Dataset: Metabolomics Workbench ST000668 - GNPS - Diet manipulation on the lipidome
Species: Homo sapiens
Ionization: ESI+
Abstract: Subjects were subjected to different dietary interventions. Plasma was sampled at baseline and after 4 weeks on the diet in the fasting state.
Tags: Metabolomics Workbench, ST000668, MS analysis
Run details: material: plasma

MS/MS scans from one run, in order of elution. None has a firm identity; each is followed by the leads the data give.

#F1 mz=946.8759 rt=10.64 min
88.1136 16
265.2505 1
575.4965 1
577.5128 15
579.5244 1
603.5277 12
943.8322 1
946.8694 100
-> Tentative composition C60H116NO6+. A better scan would help confirm this.

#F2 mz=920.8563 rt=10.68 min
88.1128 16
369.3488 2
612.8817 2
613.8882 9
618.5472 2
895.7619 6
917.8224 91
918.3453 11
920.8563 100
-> Tentative composition C58H114NO6+. A better scan would help confirm this.

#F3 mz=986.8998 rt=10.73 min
102.1274 7
907.7643 84
972.7077 2
972.8852 100 "C62H118NO6+ (CH2 lost)"
986.9005 33 "precursor"
-> Tentative composition C63H120NO6+. A better scan would help confirm this. Confidence 0.90.

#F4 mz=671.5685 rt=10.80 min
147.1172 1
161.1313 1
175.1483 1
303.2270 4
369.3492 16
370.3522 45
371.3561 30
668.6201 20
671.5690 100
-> Tentative composition C47H75O2+. A better scan would help confirm this.

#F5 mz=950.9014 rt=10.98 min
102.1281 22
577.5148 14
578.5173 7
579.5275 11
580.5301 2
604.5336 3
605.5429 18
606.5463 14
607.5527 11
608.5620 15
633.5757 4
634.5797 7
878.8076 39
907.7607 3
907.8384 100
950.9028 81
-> Tentative composition C60H120NO6+. A better scan would help confirm this. Much of the strong signal is not assigned to this ion.

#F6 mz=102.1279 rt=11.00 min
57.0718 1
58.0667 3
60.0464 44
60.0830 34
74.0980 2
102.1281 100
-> Tentative composition C6H16N+.

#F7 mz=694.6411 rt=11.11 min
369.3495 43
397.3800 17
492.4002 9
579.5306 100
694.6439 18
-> The ion is C47H84NO2+. A better scan would help confirm this. Much of the strong signal is not assigned to this ion.

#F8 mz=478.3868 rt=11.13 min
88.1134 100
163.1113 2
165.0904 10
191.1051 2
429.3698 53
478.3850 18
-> Tentative composition C29H52NO4+.

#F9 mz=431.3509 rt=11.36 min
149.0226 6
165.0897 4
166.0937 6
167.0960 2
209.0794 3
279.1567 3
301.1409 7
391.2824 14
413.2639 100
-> Tentative composition C28H47O3+. A better scan would help confirm this. Much of the strong signal is not assigned to this ion.

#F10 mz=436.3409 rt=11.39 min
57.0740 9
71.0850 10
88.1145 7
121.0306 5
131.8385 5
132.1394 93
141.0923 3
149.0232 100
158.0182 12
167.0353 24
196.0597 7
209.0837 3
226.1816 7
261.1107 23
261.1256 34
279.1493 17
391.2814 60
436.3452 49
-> The ion is C26H46NO4+.

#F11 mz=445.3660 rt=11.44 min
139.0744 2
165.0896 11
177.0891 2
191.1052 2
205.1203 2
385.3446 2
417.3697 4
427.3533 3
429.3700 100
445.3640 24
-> The ion is C29H49O3+. A better scan would help confirm this.

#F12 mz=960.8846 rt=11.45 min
369.3484 1
385.3433 1
417.3696 1 "C28H49O2+"
429.3698 11 "C29H49O2+"
445.3642 9 "C29H49O3+"
575.4998 7 "C37H67O4+"
577.5153 5 "C37H69O4+"
603.5302 12 "C39H71O4+"
605.5427 1
631.5594 1
633.5768 1
659.5905 4 "C43H79O4+"
661.6072 26 "C43H81O4+"
663.6237 8 "C43H83O4+"
687.6235 12 "C45H83O4+"
689.6397 2 "C45H85O4+"
943.8521 1
960.8875 100 "precursor"
-> Tentative composition C61H118NO6+.

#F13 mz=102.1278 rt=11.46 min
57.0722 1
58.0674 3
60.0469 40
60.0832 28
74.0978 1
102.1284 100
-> Tentative composition C6H16N+.

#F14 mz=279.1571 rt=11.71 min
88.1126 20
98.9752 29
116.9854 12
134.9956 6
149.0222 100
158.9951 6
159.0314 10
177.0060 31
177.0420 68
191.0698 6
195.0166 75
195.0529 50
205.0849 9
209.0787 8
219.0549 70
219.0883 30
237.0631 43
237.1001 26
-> Ion C16H23O4+, likely [M+H]+ of C16H22O4; structure open. Much of the strong signal is not assigned to this ion.

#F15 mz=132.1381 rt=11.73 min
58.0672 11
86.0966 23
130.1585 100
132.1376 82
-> The ion is C7H18NO+. A better scan would help confirm this. Much of the strong signal is not assigned to this ion.

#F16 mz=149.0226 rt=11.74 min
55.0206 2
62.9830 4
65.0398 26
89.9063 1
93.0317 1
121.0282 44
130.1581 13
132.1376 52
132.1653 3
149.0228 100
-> Tentative composition C8H5O3+. May be an in-source fragment.

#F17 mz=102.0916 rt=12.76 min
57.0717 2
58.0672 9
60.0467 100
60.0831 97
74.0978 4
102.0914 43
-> Tentative composition C5H12NO+.

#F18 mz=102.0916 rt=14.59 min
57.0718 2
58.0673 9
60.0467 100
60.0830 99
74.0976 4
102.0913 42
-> Tentative composition C5H12NO+.

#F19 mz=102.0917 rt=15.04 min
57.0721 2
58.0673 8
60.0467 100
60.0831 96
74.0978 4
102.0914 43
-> Tentative composition C5H12NO+.

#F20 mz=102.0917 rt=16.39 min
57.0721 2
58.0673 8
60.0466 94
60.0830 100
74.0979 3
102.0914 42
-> Tentative composition C5H12NO+.

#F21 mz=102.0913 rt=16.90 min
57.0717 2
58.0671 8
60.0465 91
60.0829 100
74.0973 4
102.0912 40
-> Tentative composition C5H12NO+.

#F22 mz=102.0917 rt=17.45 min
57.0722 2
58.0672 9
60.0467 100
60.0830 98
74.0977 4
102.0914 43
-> Tentative composition C5H12NO+.

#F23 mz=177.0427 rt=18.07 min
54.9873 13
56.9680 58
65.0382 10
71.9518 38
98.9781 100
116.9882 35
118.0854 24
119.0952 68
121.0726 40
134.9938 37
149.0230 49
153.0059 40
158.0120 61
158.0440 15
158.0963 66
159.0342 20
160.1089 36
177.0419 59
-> Low-mass fragments fit 65.0382 C5H5+.

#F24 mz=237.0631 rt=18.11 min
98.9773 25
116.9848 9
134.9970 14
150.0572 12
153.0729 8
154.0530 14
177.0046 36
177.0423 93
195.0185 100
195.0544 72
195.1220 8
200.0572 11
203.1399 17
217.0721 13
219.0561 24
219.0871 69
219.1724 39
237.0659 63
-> Reads as metal adduct ion. Confidence 0.68.

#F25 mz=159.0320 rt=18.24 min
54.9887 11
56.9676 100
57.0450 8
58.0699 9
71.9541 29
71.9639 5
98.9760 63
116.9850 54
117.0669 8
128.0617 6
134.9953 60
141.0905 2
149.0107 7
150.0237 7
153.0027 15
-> Reads as inorganic or metal-containing ion. Confidence 0.80.
